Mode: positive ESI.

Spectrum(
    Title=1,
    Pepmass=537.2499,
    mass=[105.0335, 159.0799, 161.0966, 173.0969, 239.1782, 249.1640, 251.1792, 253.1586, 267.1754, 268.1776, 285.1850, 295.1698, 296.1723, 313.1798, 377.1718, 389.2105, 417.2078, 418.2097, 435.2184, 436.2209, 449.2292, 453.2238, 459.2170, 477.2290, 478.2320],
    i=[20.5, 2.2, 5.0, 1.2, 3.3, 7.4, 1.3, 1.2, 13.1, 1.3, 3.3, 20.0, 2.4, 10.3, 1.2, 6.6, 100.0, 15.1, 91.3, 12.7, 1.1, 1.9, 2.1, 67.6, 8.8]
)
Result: Candidate ion formulas, none certain: C28H41O8S+ (score 0.19, explains 93%). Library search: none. RT 7.2 min.

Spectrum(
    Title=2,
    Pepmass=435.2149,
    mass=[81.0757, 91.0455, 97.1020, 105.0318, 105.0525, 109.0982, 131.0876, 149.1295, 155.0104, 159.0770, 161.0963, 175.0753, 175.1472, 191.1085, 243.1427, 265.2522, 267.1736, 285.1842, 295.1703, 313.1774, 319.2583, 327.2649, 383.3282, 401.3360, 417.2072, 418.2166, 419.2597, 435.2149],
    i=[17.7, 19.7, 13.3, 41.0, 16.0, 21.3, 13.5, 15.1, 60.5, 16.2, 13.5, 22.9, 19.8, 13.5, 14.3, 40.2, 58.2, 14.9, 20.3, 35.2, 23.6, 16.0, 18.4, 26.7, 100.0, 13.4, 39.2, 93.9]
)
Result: Tentative composition C27H31O5+. RT 7.2 min.

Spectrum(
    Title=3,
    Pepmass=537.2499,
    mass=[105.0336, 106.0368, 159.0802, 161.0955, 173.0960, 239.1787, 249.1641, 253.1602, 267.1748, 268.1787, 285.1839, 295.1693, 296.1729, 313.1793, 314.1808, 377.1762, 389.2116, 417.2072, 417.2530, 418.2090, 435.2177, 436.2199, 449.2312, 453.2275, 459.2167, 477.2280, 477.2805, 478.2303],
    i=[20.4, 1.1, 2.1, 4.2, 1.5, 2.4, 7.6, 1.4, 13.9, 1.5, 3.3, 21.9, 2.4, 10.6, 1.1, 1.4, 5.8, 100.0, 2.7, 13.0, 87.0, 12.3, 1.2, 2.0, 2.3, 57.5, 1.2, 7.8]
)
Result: Neutral losses: C2H4O2 to 477.2280. No formula scored well. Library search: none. RT 7.2 min.

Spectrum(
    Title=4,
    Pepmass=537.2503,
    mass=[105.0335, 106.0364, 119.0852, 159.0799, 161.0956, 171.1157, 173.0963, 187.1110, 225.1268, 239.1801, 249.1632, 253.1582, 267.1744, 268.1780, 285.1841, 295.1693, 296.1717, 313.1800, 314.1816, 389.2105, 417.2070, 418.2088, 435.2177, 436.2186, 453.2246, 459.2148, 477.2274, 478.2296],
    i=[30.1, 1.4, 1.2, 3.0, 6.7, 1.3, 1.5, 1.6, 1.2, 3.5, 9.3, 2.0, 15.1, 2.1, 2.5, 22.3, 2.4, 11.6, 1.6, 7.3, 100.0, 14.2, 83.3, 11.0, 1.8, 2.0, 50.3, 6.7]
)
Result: Neutral losses: C2H4O2 to 477.2274. Candidate ion formulas, none certain: C28H41O8S+ (score 0.22, explains 92%). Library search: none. RT 7.2 min.

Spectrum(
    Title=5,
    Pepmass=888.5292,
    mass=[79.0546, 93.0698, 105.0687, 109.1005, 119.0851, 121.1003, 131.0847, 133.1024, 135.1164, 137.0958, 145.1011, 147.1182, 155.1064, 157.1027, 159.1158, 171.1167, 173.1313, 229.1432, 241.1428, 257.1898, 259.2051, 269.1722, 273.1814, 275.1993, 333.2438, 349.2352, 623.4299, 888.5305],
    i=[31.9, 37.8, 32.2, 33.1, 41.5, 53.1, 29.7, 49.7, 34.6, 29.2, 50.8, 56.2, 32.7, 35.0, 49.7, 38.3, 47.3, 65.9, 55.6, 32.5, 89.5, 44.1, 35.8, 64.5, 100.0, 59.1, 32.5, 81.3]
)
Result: Small ions: 173.1313 C13H17+, 159.1158 C12H15+, 137.0958 C9H13O+, 131.0847 C10H11+, 119.0851 C9H11+, 109.1005 C8H13+, 105.0687 C8H9+, 93.0698 C7H9+. No formula scored well. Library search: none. RT 7.2 min.

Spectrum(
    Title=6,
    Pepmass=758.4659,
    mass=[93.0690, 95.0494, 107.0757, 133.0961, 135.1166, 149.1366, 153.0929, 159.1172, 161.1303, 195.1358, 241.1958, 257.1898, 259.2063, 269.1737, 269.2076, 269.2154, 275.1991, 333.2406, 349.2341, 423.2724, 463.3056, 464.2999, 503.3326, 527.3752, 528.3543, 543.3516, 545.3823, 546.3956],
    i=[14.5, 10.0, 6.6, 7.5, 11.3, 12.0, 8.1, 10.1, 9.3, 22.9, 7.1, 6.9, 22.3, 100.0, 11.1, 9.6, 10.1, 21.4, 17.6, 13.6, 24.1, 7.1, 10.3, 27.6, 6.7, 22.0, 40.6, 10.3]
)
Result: Small ions: 93.0690 C7H9+. No formula scored well. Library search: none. RT 7.3 min.

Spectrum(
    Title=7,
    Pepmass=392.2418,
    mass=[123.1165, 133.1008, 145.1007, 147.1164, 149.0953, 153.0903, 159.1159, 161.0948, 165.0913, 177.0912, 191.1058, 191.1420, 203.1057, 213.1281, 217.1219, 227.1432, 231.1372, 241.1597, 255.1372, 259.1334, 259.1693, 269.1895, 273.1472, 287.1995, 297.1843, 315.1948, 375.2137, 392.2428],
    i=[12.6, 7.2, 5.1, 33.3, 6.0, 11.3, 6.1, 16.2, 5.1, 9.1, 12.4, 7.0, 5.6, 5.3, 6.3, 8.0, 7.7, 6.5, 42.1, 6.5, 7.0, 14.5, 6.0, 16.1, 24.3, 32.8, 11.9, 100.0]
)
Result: Neutral losses: NH3 to 375.2137. Small ions: 159.1159 C12H15+, 149.0953 C10H13O+, 145.1007 C11H13+, 123.1165 C9H15+. No formula scored well. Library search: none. RT 7.3 min.

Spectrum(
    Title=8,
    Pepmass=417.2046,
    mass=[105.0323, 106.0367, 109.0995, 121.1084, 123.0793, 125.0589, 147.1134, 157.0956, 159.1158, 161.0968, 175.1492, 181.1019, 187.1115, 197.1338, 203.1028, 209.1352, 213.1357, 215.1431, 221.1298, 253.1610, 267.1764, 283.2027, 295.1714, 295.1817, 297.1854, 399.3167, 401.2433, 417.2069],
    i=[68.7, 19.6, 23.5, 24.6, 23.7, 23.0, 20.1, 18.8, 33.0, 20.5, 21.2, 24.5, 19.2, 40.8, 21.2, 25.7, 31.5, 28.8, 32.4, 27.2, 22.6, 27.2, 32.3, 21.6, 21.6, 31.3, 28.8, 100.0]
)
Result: Small ions: 159.1158 C12H15+, 125.0589 C7H9O2+, 109.0995 C8H13+. No formula scored well. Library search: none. RT 7.3 min.

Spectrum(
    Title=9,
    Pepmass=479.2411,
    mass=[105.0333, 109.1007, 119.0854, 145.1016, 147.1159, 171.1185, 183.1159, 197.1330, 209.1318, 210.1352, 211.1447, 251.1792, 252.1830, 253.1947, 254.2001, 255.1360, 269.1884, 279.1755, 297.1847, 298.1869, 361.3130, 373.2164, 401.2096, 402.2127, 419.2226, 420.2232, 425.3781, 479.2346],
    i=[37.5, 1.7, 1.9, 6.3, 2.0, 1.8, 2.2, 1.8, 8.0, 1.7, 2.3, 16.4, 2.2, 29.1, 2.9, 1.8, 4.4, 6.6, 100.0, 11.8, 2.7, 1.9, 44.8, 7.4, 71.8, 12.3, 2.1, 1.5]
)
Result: Composition C29H35O6+; not identified further. RT 7.3 min.

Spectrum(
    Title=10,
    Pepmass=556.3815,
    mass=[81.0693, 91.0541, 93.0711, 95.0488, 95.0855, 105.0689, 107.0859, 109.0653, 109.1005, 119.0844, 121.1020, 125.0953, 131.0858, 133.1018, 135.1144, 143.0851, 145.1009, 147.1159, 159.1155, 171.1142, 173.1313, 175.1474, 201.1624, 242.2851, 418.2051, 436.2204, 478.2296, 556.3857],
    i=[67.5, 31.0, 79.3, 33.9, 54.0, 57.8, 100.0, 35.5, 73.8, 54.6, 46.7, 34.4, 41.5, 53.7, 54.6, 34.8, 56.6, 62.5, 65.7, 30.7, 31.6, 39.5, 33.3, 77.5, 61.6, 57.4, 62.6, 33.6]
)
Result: Small ions: 173.1313 C13H17+, 159.1155 C12H15+, 145.1009 C11H13+, 143.0851 C11H11+, 125.0953 C8H13O+, 119.0844 C9H11+, 109.1005 C8H13+, 105.0689 C8H9+, 95.0855 C7H11+, 95.0488 C6H7O+, 91.0541 C7H7+, 81.0693 C6H9+. Commonly read as 91.0541 (benzyl or tropylium), though other structures fit. No formula scored well. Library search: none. RT 7.3 min.

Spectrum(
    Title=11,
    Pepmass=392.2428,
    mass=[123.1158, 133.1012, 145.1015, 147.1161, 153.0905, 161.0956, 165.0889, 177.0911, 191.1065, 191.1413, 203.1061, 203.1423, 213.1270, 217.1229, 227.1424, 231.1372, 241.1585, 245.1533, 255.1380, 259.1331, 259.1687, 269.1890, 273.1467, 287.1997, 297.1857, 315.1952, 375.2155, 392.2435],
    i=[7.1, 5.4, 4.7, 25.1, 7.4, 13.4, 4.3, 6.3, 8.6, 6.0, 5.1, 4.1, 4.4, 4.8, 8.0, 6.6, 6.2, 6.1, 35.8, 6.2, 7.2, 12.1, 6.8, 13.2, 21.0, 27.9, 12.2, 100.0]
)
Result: Neutral losses: NH3 to 375.2155. Small ions: 153.0905 C9H13O2+, 123.1158 C9H15+. No formula scored well. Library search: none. RT 7.3 min.

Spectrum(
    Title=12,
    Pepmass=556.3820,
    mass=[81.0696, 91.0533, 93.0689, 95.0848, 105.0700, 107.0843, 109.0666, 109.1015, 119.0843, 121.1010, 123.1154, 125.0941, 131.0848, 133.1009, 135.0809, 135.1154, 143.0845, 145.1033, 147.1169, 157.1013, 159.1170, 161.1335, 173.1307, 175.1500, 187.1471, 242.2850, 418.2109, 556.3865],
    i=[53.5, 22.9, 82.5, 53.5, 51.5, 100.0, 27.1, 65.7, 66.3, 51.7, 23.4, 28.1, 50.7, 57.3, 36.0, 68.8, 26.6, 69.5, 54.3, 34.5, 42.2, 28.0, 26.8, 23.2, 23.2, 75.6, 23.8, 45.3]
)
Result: Small ions: 173.1307 C13H17+, 143.0845 C11H11+, 131.0848 C10H11+, 123.1154 C9H15+, 119.0843 C9H11+, 107.0843 C8H11+, 95.0848 C7H11+, 93.0689 C7H9+, 91.0533 C7H7+, 81.0696 C6H9+. Commonly read as 91.0533 (benzyl or tropylium), though other structures fit. No formula scored well. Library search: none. RT 7.4 min.

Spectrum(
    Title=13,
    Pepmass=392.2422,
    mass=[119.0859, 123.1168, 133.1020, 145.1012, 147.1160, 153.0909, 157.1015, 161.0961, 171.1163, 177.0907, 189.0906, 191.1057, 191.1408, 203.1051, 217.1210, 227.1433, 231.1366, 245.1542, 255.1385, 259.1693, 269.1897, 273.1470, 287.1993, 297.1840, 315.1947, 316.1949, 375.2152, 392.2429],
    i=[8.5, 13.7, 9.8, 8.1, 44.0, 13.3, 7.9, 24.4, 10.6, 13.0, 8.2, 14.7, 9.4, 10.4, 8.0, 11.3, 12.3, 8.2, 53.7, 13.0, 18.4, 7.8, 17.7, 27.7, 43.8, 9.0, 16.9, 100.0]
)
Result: Neutral losses: NH3 to 375.2152. Small ions: 171.1163 C13H15+. No formula scored well. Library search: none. RT 7.4 min.

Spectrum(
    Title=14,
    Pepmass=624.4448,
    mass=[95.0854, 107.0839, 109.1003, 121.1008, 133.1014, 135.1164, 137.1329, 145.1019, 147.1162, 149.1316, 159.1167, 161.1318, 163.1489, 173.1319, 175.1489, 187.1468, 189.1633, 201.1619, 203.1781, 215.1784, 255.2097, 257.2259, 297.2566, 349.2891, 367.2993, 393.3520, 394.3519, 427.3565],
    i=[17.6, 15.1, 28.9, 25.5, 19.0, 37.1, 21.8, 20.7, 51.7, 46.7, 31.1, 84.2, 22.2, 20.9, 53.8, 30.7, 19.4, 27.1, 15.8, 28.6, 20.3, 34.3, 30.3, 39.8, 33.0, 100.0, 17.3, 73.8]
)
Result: C35H62NO8+; most likely C35H58O8 as [M+NH4]+. No structure assigned. RT 7.4 min.

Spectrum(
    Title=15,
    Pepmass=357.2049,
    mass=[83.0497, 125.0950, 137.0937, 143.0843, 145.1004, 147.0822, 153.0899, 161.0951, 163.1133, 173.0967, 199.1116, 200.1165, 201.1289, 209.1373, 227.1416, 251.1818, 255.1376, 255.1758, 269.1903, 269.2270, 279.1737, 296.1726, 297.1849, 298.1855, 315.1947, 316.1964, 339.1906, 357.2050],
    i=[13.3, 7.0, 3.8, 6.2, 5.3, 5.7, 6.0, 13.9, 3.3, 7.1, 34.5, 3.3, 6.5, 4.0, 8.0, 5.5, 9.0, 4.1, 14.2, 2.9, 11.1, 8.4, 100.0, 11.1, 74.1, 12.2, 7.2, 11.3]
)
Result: Small ions: 145.1004 C11H13+, 143.0843 C11H11+. No formula scored well. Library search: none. RT 7.5 min.

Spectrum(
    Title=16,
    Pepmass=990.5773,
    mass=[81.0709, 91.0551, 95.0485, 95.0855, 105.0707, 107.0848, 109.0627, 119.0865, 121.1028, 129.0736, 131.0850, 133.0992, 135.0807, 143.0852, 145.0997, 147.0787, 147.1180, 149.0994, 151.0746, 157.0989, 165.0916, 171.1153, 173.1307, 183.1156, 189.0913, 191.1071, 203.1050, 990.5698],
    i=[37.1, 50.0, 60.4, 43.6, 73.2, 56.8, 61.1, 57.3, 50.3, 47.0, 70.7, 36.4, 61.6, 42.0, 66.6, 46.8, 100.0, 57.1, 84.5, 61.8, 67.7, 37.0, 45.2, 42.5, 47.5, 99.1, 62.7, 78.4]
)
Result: Small ions: 173.1307 C13H17+, 171.1153 C13H15+, 145.0997 C11H13+, 143.0852 C11H11+, 131.0850 C10H11+, 107.0848 C8H11+, 95.0855 C7H11+, 95.0485 C6H7O+. No formula scored well. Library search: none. RT 7.5 min.

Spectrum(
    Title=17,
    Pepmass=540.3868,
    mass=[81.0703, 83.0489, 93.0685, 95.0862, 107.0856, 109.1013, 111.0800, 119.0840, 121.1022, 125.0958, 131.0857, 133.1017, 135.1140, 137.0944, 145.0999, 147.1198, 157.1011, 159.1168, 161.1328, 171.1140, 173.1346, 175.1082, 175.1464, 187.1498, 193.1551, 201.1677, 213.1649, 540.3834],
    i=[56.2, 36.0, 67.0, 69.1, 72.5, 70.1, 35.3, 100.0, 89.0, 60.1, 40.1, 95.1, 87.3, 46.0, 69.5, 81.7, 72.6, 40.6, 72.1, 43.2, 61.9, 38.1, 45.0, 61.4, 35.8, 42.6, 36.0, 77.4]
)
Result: Tentative composition C30H54NO7+. RT 7.5 min.

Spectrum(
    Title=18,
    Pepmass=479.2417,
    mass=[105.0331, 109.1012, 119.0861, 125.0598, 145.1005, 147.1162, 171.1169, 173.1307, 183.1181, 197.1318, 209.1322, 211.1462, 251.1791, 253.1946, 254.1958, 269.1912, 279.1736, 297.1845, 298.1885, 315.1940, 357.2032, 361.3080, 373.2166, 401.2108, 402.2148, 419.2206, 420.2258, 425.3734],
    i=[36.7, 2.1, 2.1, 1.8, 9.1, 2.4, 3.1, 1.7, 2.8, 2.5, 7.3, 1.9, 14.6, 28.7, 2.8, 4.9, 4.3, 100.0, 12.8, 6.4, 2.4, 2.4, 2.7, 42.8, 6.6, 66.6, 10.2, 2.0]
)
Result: Composition C29H35O6+; not identified further. RT 7.5 min.

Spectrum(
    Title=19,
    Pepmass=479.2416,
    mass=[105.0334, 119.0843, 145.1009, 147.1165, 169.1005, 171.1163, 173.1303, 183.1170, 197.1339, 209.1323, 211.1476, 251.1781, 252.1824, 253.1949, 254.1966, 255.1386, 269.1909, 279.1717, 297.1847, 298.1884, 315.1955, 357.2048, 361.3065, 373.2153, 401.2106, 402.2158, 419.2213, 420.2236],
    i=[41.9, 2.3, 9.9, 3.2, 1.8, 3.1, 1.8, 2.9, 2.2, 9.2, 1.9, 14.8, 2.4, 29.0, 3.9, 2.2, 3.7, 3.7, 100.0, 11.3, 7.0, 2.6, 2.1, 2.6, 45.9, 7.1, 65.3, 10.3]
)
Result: Composition C29H35O6+; not identified further. RT 7.5 min.

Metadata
Species: Euphorbia lagascae
Mass spectrometer: maXis
Preparation in this study: Frozen whole plants ground, extracted with ethyl acetate then acetonitrile under sonication, redissolved at 10 mg/ml in methanol/acetonitrile 3:7 with ammonium formate; qTOF maXis II, ESI positive, reverse phase C18.
This injection: method: LC-MS/MS reverse phase C18, ESI positive, qTOF maXis II; setting: botanical garden greenhouse; material: whole plant, pooled specimens; extract: ethyl acetate then acetonitrile
Dataset: Metabolomic profiles of 43 Euphorbia species
Accession: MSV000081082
